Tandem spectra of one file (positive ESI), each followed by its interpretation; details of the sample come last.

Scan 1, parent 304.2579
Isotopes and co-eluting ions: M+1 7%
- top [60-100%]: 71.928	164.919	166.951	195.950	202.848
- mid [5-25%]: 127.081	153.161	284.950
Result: Best ion formula, uncertain: C18H35NNaO+. This ion alone may not settle the call. Some main peaks are unassigned, so the spectrum may be mixed. RT = 24.2 min Collision energy 20.

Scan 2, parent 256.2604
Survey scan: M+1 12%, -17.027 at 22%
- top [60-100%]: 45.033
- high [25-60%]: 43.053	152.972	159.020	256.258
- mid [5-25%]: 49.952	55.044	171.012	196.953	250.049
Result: Fragments with one fitting formula: 45.033 C2H5O+, 43.053 C3H7+. No formula scored well. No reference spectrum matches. RT = 24.4 min Collision energy 20.

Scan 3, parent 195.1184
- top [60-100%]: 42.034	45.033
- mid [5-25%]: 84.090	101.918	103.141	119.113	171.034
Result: No formula scored well. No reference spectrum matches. The spectrum may be mixed. RT = 24.4 min Collision energy 20.

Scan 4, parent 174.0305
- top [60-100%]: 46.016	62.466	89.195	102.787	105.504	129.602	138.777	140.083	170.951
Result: Reads as inorganic or metal-containing ion. A better scan would help confirm this. Confidence 0.78. RT = 24.7 min Collision energy 20.

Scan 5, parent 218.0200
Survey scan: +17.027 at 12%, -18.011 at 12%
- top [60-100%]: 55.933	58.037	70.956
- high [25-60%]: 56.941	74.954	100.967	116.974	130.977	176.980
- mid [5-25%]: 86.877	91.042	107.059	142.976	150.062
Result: Reads as inorganic or metal-containing ion. Confidence 0.65. RT = 24.2 min Collision energy 20.

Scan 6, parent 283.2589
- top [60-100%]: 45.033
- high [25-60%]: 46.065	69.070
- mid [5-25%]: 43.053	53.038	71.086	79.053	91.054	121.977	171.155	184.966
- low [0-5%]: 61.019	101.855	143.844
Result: Fragments with one fitting formula: 71.086 C5H11+, 69.070 C5H9+, 46.065 C2H8N+, 45.033 C2H5O+, 43.053 C3H7+. No formula scored well. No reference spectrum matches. The spectrum may be mixed. RT = 24.6 min Collision energy 20.

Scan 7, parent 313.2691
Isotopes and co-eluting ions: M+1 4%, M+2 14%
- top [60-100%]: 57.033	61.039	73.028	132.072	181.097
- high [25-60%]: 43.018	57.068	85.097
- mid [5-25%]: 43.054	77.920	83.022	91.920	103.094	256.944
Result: Fragments with one fitting formula: 83.022 C3H3N2O+, 73.028 C3H5O2+, 57.068 C4H9+, 57.033 C3H5O+, 43.054 C3H7+, 43.018 C2H3O+. Ranked ion formulas (unconfirmed): C15H33N6O+ (score 0.22, explains 54%). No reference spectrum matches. RT = 24.7 min Collision energy 20.

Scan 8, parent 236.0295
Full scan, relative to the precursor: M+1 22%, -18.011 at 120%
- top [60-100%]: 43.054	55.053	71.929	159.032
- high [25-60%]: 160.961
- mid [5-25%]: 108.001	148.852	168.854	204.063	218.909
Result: Fragments with one fitting formula: 55.053 C4H7+, 43.054 C3H7+. No formula scored well. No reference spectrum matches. RT = 24.3 min Collision energy 20.

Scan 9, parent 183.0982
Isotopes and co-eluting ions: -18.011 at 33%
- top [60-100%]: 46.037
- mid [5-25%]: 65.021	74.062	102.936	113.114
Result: Best ion formula, uncertain: C10H15O3+. A better scan would help confirm this. Some main peaks are unassigned, so the spectrum may be mixed. RT = 24.3 min Collision energy 20.

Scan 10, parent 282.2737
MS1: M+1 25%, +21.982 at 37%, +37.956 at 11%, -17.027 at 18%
- top [60-100%]: 45.033 [C2H5O+]
- high [25-60%]: 41.038 [C3H5+]	57.069 [C4H9+]	123.113
- mid [5-25%]: 55.053 [C4H7+]	58.073	69.069 [C5H9+]	71.084 [C5H11+]	93.067	110.032	116.971	145.955	160.962	239.147
Result: Best ion formula, uncertain: C18H36NO+. A better scan would help confirm this. Confidence 0.88. RT = 24.6 min Collision energy 20.

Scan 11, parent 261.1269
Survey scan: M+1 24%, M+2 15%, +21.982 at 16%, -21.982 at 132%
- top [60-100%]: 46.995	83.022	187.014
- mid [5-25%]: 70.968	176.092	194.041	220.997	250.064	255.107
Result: Composition C10H22NaO6+; not identified further. This ion alone may not settle the call. Some main peaks are unassigned, so the spectrum may be mixed. RT = 24.4 min Collision energy 20.

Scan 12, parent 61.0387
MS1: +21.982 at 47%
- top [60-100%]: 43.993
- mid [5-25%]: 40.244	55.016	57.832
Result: Best ion formula, uncertain: CH5N2O+. A better scan would help confirm this. Some main peaks are unassigned, so the spectrum may be mixed. RT = 24.2 min Collision energy 20.

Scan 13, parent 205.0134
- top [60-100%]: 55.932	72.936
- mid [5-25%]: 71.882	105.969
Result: Reads as inorganic or metal-containing ion. Confidence 0.65. RT = 24.2 min Collision energy 20.

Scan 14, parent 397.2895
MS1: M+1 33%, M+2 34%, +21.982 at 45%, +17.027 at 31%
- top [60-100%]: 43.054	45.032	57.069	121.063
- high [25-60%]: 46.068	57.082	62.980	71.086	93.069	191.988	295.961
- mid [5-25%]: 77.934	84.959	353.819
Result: Fragments with one fitting formula: 71.086 C5H11+, 57.069 C4H9+, 45.032 C2H5O+, 43.054 C3H7+. Ranked ion formulas (unconfirmed): C23H41O5+ (score 0.22, explains 49%). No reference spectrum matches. RT = 24.6 min Collision energy 20.

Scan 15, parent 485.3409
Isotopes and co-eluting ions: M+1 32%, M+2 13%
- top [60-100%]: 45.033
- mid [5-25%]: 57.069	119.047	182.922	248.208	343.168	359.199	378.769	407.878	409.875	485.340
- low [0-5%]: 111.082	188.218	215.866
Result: Fragments with one fitting formula: 57.069 C4H9+, 45.033 C2H5O+. Ranked ion formulas (unconfirmed): C34H45O2+ (score 0.20, explains 46%); C25H50NaO7+ (score 0.20, explains 54%). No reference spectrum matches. RT = 24.2 min Collision energy 20.

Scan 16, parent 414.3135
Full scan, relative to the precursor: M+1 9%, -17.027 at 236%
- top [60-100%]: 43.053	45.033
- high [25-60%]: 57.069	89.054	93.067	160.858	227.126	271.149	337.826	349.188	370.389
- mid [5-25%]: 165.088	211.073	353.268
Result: Fragments with one fitting formula: 57.069 C4H9+, 45.033 C2H5O+, 43.053 C3H7+. No formula scored well. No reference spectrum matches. RT = 24.3 min Collision energy 20.

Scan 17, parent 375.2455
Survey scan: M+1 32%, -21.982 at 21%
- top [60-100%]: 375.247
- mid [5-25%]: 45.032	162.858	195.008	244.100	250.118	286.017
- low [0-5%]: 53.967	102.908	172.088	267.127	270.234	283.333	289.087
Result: Best ion formula, uncertain: C21H36NaO4+. This ion alone may not settle the call. RT = 24.3 min Collision energy 20.

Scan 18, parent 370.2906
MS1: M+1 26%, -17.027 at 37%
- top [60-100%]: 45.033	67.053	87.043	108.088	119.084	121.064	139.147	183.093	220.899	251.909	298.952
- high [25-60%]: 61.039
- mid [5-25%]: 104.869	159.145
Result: Fragments with one fitting formula: 139.147 C10H19+, 87.043 C4H7O2+, 45.033 C2H5O+. No formula scored well. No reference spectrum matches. RT = 24.5 min Collision energy 20.

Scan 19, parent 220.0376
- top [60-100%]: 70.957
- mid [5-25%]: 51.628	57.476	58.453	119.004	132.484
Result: Reads as inorganic or metal-containing ion. A better scan would help confirm this. Confidence 0.78. RT = 24.3 min Collision energy 20.

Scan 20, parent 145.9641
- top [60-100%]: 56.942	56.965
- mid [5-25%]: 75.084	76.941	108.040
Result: Reads as inorganic or metal-containing ion. Confidence 0.65. RT = 24.6 min Collision energy 20.

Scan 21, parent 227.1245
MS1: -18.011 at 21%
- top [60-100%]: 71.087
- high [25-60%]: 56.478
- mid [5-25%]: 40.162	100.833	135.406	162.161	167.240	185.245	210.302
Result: Best ion formula, uncertain: C12H19O4+. A better scan would help confirm this. Some main peaks are unassigned, so the spectrum may be mixed. RT = 24.6 min Collision energy 20.

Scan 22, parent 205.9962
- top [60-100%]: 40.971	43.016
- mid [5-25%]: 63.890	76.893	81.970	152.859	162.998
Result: Reads as inorganic or metal-containing ion. Confidence 0.65. RT = 24.6 min Collision energy 20.

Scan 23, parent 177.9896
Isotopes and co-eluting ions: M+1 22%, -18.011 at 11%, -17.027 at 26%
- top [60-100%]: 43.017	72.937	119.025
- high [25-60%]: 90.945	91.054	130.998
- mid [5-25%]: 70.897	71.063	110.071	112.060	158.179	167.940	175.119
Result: Reads as inorganic or metal-containing ion. A better scan would help confirm this. Confidence 0.78. RT = 24.2 min Collision energy 20.

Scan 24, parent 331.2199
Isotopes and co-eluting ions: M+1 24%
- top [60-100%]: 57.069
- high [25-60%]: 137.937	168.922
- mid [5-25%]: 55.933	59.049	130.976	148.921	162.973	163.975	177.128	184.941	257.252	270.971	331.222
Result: Fragments with one fitting formula: 59.049 C3H7O+, 57.069 C4H9+. No formula scored well. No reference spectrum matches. RT = 24.7 min Collision energy 20.

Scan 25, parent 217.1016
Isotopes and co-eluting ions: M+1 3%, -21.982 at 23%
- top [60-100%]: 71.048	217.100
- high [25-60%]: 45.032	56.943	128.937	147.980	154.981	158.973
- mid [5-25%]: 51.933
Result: Reads as inorganic or metal-containing ion. A better scan would help confirm this. Confidence 0.78. RT = 24.2 min Collision energy 20.

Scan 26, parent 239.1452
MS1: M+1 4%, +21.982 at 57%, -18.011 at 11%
- top [60-100%]: 45.033 [C2H5O+]
- mid [5-25%]: 43.054 [C3H7+]	46.037	72.934	73.026	83.048 [C5H7O+]	115.954	183.142
- low [0-5%]: 142.961	174.984
Result: Likely formula C10H22O6 ([M+H]+, ion C10H23O6+). A better scan would help confirm this. Confidence 0.92. RT = 24.5 min Collision energy 20.
Ranked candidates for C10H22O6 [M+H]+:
- 0.27 pentaethylene glycol, OCCOCCOCCOCCOCCO
- 0.73 none of these

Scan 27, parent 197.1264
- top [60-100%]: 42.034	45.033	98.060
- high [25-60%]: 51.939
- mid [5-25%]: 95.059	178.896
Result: Fragments with one fitting formula: 45.033 C2H5O+, 42.034 C2H4N+. Ranked ion formulas (unconfirmed): C10H17N2O2+ (score 0.44, explains 77%). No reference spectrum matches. RT = 24.6 min Collision energy 20.

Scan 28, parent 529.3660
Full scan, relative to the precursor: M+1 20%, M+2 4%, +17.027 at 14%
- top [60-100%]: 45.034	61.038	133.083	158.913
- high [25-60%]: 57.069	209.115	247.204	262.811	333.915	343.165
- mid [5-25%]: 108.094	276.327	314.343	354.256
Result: Fragments with one fitting formula: 57.069 C4H9+, 45.034 C2H5O+. No formula scored well. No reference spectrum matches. RT = 24.3 min Collision energy 20.

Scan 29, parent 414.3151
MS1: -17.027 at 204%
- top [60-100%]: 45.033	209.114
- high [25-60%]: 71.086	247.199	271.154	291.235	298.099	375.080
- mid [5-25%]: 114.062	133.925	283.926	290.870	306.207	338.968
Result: Fragments with one fitting formula: 71.086 C5H11+, 45.033 C2H5O+. Ranked ion formulas (unconfirmed): C23H44NO5+ (score 0.09, explains 43%). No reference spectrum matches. RT = 24.7 min Collision energy 20.

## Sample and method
Sample origin: Homo sapiens
MS platform: Bruker TIMS tof MS
Material: urine
Extract: FASP filtrate
Run details: chromatography: Reversed phase; Bruker Intensity Solo 1.8 C18-2 (2.1 × 100 mm 1.8 μm 90 Å); sample source: Urine
Data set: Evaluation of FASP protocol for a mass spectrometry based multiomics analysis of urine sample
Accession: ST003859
